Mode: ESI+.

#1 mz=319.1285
319.130 100 C16H19N2O5+ precursor
70.066 32 C4H8N+
124.040 23 C6H6NO2+ (loss of C10H13NO3)
273.126 21
86.097 17 C5H12N+
301.121 15
217.098 15 C12H13N2O2+ (loss of C4H6O3)
194.118 14 C11H16NO2+ (loss of C5H3NO3)
292.166 13
120.081 13 C8H10N+ (loss of C8H9NO5)
186.092 11 C12H12NO+ (loss of C4H7NO4)
230.082 10 C13H12NO3+ (loss of C3H7NO2)
261.125 10 C14H17N2O3+ (loss of C2H2O2)
144.103 10 C7H14NO2+ (loss of C9H5NO3)
302.104 10 C16H16NO5+ (loss of NH3)
125.048 9 C6H7NO2+•
275.140 9 C15H19N2O3+ (loss of CO2)
259.110 9
257.130 9 C15H17N2O2+ (loss of CH2O3)
301.155 9
204.100 9
195.114 8 C10H15N2O2+ (loss of C6H4O3)
84.045 8 C4H6NO+
178.087 8 C10H12NO2+ (loss of C6H7NO3)
109.029 7 C6H5O2+
126.056 7 C6H8NO2+ (loss of C10H11NO3)
81.034 7 C5H5O+
116.071 7 C5H10NO2+
148.096 7
72.082 7 C4H10N+
260.093 7 C14H14NO4+ (loss of C2H5NO)
95.050 7 C6H7O+
147.092 6 C9H11N2+ (loss of C7H8O5)
202.087 6 C12H12NO2+ (loss of C4H7NO3)
291.133 6
302.145 6
Interpretation: Ion formula probably C16H19N2O5+. Estimated probability 0.78. RT = 478 s

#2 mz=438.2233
70.066 100 C4H8N+
213.124 76 C10H17N2O3+
214.127 66
146.082 57 C6H12NO3+
245.150 22 C11H21N2O4+ (loss of C10H11NO3)
438.219 21
116.071 20 C5H10NO2+
279.135 19 C14H19N2O4+ (loss of C7H13NO3)
86.097 17 C5H12N+
72.082 16 C4H10N+
71.069 16
111.045 11 C6H7O2+
197.130 9 C10H17N2O2+
100.076 9 C5H10NO+
177.055 7 C10H9O3+
277.193 6 C16H25N2O2+ (loss of C5H7NO5)
144.102 6 C7H14NO2+
96.045 5 C5H6NO+
325.142 5 C15H21N2O6+ (loss of C6H11NO)
164.107 5 C10H14NO+
130.087 5 C6H12NO2+
227.139 5
198.132 5
110.072 5 C5H8N3+
117.074 4
120.081 4 C8H10N+
132.102 4 C6H14NO2+
166.087 4 C9H12NO2+
84.045 4
199.144 3
81.034 3
84.081 3
295.167 3
156.066 3
362.102 3
420.171 3
Interpretation: Likely formula C21H31N3O7 ([M+H]+, ion C21H32N3O7+). Estimated probability 0.83. RT = 475 s

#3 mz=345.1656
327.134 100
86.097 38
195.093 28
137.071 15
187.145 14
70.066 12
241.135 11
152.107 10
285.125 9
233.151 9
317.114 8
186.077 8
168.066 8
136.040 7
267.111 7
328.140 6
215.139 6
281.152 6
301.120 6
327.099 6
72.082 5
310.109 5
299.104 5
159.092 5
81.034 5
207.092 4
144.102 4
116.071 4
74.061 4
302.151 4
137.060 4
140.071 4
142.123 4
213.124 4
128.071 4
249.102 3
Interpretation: Ion formula probably C15H25N2O7+. RT = 472 s

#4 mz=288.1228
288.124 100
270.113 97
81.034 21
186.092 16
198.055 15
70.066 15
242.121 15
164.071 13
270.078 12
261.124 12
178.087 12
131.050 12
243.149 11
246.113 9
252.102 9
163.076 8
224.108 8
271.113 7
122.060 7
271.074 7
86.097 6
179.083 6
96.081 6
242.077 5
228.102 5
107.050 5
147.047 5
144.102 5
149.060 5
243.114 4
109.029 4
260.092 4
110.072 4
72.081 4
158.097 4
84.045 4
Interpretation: Composition C16H18NO4+; not identified further. RT = 474 s

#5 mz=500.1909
374.161 100 C20H24NO6+ (loss of C6H6O3)
500.194 30 C26H30NO9+ precursor
482.182 29 C26H28NO8+ (loss of H2O)
70.066 24 C4H8N+
214.087 17 C13H12NO2+
86.097 14 C5H12N+
356.150 9 C20H22NO5+ (loss of C6H8O4)
72.082 8 C4H10N+
464.172 8 C26H26NO7+ (loss of 2 H2O)
242.082 8 C14H12NO3+
116.071 7 C5H10NO2+
233.104 6
110.072 5
262.107 5
338.138 5
371.138 4
84.045 4
102.056 4
81.034 4
232.098 3
84.081 3
320.198 3
97.029 3
213.161 3
111.045 3
354.135 3
120.081 2
127.039 2
156.078 2
416.224 2
260.093 2
181.098 2
211.145 2
370.128 2
Interpretation: Ion formula probably C26H30NO9+. Estimated probability 0.56. RT = 476 s

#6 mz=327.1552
177.103 100 C10H13N2O+ (loss of C5H10O5)
237.124 50 C12H17N2O3+ (loss of C3H6O3)
159.092 43 C10H11N2+ (loss of C5H12O6)
195.114 43 C10H15N2O2+ (loss of C5H8O4)
72.082 41 C4H10N+
168.066 35 C8H10NO3+ (loss of C7H13NO3)
281.152 28
282.172 25
70.066 20 C4H8N+
309.152 20
86.097 18 C5H12N+
310.167 17
177.055 14 C10H9O3+ (loss of C5H14N2O3)
135.092 14 C8H11N2+ (loss of C7H12O6)
158.118 13 C8H16NO2+ (loss of C7H7NO4)
255.135 10 C12H19N2O4+ (loss of C3H4O2)
260.129 10
142.050 10 C6H8NO3+ (loss of C9H15NO3)
152.107 10 C9H14NO+ (loss of C6H9NO5)
267.139 9
186.077 9 C8H12NO4+ (loss of C7H11NO2)
153.103 9 C8H13N2O+ (loss of C7H10O5)
166.123 9 C10H16NO+ (loss of C5H7NO5)
81.034 8 C5H5O+
213.124 8 C10H17N2O3+ (loss of C5H6O3)
265.087 8
151.087 8 C8H11N2O+ (loss of C7H12O5)
253.155 7 C13H21N2O3+ (loss of C2H2O3)
204.124 7 C9H18NO4+ (loss of C6H5NO2)
256.143 7
309.084 6
149.107 6 C9H13N2+ (loss of C6H10O6)
268.155 6 C14H22NO4+ (loss of CHNO2)
116.071 6 C5H10NO2+
84.045 6 C4H6NO+
283.099 6
Interpretation: Ion formula probably C15H23N2O6+. Estimated probability 0.89. RT = 476 s

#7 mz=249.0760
203.090 100
231.066 95 C13H11O4+ (loss of H2O)
187.076 57 C12H11O2+ (loss of CH2O3)
159.081 48 C11H11O+ (loss of C2H2O4)
189.091 32
203.070 29 C12H11O3+ (loss of CH2O2)
169.050 23 C8H9O4+ (loss of C5H4O)
221.100 19
204.078 18
131.086 16 C10H11+ (loss of C3H2O5)
161.096 16 C11H13O+ (loss of C2O4)
231.101 15
204.138 11
157.065 10 C11H9O+ (loss of C2H4O4)
119.050 9 C8H7O+ (loss of C5H6O4)
202.087 9
189.055 8 C11H9O3+ (loss of C2H4O2)
171.080 8 C12H11O+ (loss of CH2O4)
199.076 8
129.070 7 C10H9+ (loss of C3H4O5)
97.029 7 C5H5O2+ (loss of C8H8O3)
125.024 7 C6H5O3+ (loss of C7H8O2)
216.079 7
173.060 7 C11H9O2+ (loss of C2H4O3)
86.097 7
203.114 7
161.060 7 C10H9O2+ (loss of C3H4O3)
175.074 7
232.066 6
120.081 6
219.102 6
205.098 6
147.044 5 C9H7O2+ (loss of C4H6O3)
221.120 5
176.071 5
145.065 5 C10H9O+ (loss of C3H4O4)
Interpretation: Composition C13H13O5+; not identified further. Estimated probability 0.99. RT = 470 s

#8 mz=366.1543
70.066 100 C4H8N+
96.045 77 C5H6NO+
207.113 55
147.092 50
86.097 38 C5H12N+
348.154 35
72.082 33 C4H10N+
221.130 30
120.081 30 C8H10N+
312.124 28 C18H18NO4+ (loss of 3 H2O)
256.097 28
216.103 26 C13H14NO2+ (loss of C5H10O5)
276.135 23
155.082 21
84.045 20 C4H6NO+
154.087 20 C8H12NO2+
267.135 19
182.082 18 C9H12NO3+ (loss of C9H12O4)
308.160 18
110.072 18
330.134 17 C18H20NO5+ (loss of 2 H2O)
118.087 17 C5H12NO2+
126.092 16 C7H12NO+
217.134 15
174.113 15 C8H16NO3+ (loss of C10H8O4)
249.124 15
81.034 14 C5H5O+
320.154 13
228.103 13 C14H14NO2+ (loss of C4H10O5)
175.109 12
129.103 12
84.081 12 C5H10N+
166.087 11 C9H12NO2+
294.144 11
150.055 11 C8H8NO2+
214.087 11 C13H12NO2+ (loss of C5H12O5)
Interpretation: Ion formula probably C18H24NO7+. This ion alone may not settle the call. Estimated probability 0.74. RT = 475 s

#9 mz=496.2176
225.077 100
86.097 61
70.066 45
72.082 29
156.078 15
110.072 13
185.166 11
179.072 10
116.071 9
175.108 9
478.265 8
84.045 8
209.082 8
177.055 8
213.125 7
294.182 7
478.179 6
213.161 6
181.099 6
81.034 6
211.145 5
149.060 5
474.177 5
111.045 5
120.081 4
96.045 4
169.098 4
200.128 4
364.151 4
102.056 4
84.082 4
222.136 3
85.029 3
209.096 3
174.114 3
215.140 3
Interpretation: By mass alone: 156.078 C6H10N3O2+, 116.071 C5H10NO2+, 110.072 C5H8N3+, 86.097 C5H12N+, 84.045 C4H6NO+, 81.034 C5H5O+, 72.082 C4H10N+, 70.066 C4H8N+. Possible markers: 86.097 (leucine or isoleucine immonium), 70.066 (proline immonium). RT = 475 s

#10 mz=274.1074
274.109 100 C15H16NO4+ precursor
256.097 90
81.034 45 C5H5O+ (loss of C10H11NO3)
228.102 35 C14H14NO2+ (loss of CH2O2)
214.087 25 C13H12NO2+ (loss of C2H4O2)
244.098 18 C14H14NO3+ (loss of CH2O)
202.087 15 C12H12NO2+ (loss of C3H4O2)
226.087 12 C14H12NO2+ (loss of CH4O2)
238.088 11 C15H12NO2+ (loss of 2 H2O)
186.056 11 C11H8NO2+ (loss of C4H8O2)
110.072 10
158.060 9 C10H8NO+ (loss of C5H8O3)
184.077 9 C12H10NO+ (loss of C3H6O3)
186.092 9 C12H12NO+ (loss of C3H4O3)
232.069 8
204.066 8 C11H10NO3+ (loss of C4H6O)
86.097 7
232.097 6 C13H14NO3+ (loss of C2H2O)
210.093 6 C14H12NO+ (loss of CH2O2 + H2O)
150.055 6 C8H8NO2+ (loss of C7H8O2)
132.082 6 C9H10N+ (loss of C6H6O4)
200.108 6 C13H14NO+ (loss of C2H2O3)
257.100 5
246.078 5
131.050 5 C9H7O+ (loss of C6H9NO3)
70.066 5 C4H8N+
174.092 5 C11H12NO+ (loss of C4H4O3)
124.040 5 C6H6NO2+ (loss of C9H10O2)
246.110 4
126.056 4 C6H8NO2+ (loss of C9H8O2)
201.111 4
172.076 4 C11H10NO+ (loss of C4H6O3)
160.076 3
196.077 3
215.128 3
116.071 3
Interpretation: Composition C15H16NO4+; not identified further. Estimated probability 1.00. RT = 471 s

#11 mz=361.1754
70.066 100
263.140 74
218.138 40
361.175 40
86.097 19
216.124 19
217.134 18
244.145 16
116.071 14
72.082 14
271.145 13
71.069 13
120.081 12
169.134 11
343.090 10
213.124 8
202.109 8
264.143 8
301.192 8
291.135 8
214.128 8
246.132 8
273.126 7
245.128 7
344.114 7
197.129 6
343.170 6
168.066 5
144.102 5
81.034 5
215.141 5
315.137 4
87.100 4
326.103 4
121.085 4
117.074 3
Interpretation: By mass alone: 168.066 C8H10NO3+, 120.081 C8H10N+, 116.071 C5H10NO2+, 86.097 C5H12N+, 81.034 C5H5O+, 72.082 C4H10N+, 70.066 C4H8N+. Possible markers: 86.097 (leucine or isoleucine immonium), 70.066 (proline immonium). RT = 469 s

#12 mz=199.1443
72.082 100 C4H10N+ (loss of C6H9NO2)
199.145 94 C10H19N2O2+ precursor
171.150 56 C9H19N2O+ (loss of CO)
126.128 46 C8H16N+ (loss of C2H3NO2)
158.003 42
106.993 34
154.087 28 C8H12NO2+ (loss of C2H7N)
125.003 22
154.123 22 C9H16NO+ (loss of CH3NO)
181.099 11
100.076 10 C5H10NO+ (loss of C5H9NO)
176.014 8
153.103 7 C8H13N2O+ (loss of C2H6O)
151.087 6 C8H11N2O+ (loss of C2H8O)
163.088 5
86.097 4 C5H12N+ (loss of C5H7NO2)
139.087 4 C7H11N2O+ (loss of C3H8O)
70.066 4
125.071 4
55.055 3
128.951 2
Interpretation: Likely formula C10H18N2O2 ([M+H]+, ion C10H19N2O2+). Likely class: Carboxylic acids and derivatives. Estimated probability 0.82. RT = 478 s.
Candidates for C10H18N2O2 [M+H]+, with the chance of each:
0.51 3,6-Diisopropylpiperazine-2,5-dione, CC(C)C1NC(=O)C(C(C)C)NC1=O
0.49 other

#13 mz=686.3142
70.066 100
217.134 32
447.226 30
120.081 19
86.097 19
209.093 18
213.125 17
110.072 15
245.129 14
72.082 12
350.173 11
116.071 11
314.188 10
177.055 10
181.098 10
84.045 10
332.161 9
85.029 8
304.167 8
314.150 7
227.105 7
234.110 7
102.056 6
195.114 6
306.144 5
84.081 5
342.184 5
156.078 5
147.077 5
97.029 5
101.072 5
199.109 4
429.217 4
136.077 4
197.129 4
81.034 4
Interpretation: By mass alone: 156.078 C6H10N3O2+, 147.077 C5H11N2O3+, 120.081 C8H10N+, 116.071 C5H10NO2+, 110.072 C5H8N3+, 102.056 C4H8NO2+, 86.097 C5H12N+, 85.029 C4H5O2+, 84.081 C5H10N+, 72.082 C4H10N+, 70.066 C4H8N+. Possible markers: 120.081 (phenylalanine immonium), 86.097 (leucine or isoleucine immonium), 70.066 (proline immonium). RT = 472 s

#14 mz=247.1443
247.144 100 C14H19N2O2+ precursor
202.087 18 C12H12NO2+ (loss of C2H7N)
81.034 11 C5H5O+ (loss of C9H14N2O)
86.097 7 C5H12N+ (loss of C9H7NO2)
72.082 7 C4H10N+ (loss of C10H9NO2)
105.034 6 C7H5O+ (loss of C7H14N2O)
137.060 6 C8H9O2+ (loss of C6H10N2)
70.066 5 C4H8N+ (loss of C10H11NO2)
120.081 5 C8H10N+ (loss of C6H9NO2)
229.098 4
174.113 3
230.082 3
230.140 3
219.149 2
220.097 2
152.079 2
97.029 2 C5H5O2+ (loss of C9H14N2)
148.061 2
216.104 2 C13H14NO2+ (loss of CH5N)
165.054 2
124.087 2
127.040 2
176.071 2 C10H10NO2+ (loss of C4H9N)
121.065 2 C8H9O+ (loss of C6H10N2O)
151.076 2 C9H11O2+ (loss of C5H8N2)
201.008 1
148.076 1 C9H10NO+ (loss of C5H9NO)
199.054 1
187.075 1
229.132 1
202.123 1 C13H16NO+ (loss of CH3NO)
174.128 1 C12H16N+ (loss of C2H3NO2)
206.082 1
160.134 1
84.045 1 C4H6NO+ (loss of C10H13NO)
149.060 1 C9H9O2+ (loss of C5H10N2)
Interpretation: Ion formula probably C14H19N2O2+. Estimated probability 0.84. RT = 479 s

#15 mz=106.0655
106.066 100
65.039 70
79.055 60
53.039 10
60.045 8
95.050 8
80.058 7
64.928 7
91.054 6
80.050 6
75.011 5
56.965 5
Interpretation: Precursor loses HCN to 79.055. Candidate ion formulas, none certain: C7H8N+, score 0.68. Top candidate: [M+H]+ of C7H7N. Under C7H8N+: fragment formulas: 80.050 C5H6N+, 79.055 C6H7+, 65.039 C5H5+, 53.039 C4H5+. RT = 470 s

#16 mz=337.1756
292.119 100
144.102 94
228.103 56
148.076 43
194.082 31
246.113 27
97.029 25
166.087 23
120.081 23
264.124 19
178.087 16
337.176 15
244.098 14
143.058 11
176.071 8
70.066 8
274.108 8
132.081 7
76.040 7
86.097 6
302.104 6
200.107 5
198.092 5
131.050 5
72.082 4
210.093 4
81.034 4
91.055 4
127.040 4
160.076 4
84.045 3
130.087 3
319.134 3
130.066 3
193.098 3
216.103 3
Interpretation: Reads as metal adduct ion. Estimated probability 0.58. RT = 473 s

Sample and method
Source given for the study: cereal vinegar sediment (food)
Acquired on: Q Exactive HF-X
Run details: method: positive mode, HSS T3, Q Exactive HF-X; extract: 80% methanol; material: cereal vinegar sediment
Dataset: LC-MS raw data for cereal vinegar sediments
Keywords: cereal vinegar sediment, LC-MS
Accession: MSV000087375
